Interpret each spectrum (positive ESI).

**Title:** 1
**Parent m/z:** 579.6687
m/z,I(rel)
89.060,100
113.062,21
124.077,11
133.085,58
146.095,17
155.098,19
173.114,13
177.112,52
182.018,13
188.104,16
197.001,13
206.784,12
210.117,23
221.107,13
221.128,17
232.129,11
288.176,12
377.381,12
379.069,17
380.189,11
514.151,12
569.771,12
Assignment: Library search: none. No confident formula. Small ions: 124.077 C7H10NO+, 89.060 C4H9O2+. Often a marker: 89.060 (polyethylene glycol unit); isomers are possible. Retention 3.8 min.

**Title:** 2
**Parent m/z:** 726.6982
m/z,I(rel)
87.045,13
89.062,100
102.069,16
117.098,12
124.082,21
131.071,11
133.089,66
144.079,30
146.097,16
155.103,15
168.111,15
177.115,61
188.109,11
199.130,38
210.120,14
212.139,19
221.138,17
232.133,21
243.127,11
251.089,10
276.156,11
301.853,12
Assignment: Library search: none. No confident formula. Small ions: 146.097 C10H12N+, 87.045 C4H7O2+. Retention 4.2 min.

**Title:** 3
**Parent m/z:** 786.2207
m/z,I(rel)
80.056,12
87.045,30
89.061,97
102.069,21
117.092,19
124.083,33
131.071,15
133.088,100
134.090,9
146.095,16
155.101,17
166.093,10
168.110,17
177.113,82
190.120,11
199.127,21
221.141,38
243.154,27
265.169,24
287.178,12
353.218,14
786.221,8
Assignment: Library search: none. No confident formula. Small ions: 117.092 C6H13O2+, 89.061 C4H9O2+, 87.045 C4H7O2+. Often a marker: 89.061 (polyethylene glycol unit); isomers are possible. Retention 4.2 min.

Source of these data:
Sample origin: Homo sapiens
Mass spectrometer: impact
This injection: clinical group: healthy; extract: ethanol-water (9:1); method: C18 reverse phase, ESI positive, Maxis Impact HD; material: feces; time: day 24
Dataset: Malawi Legume Study
Keywords: Stool, metabolomics
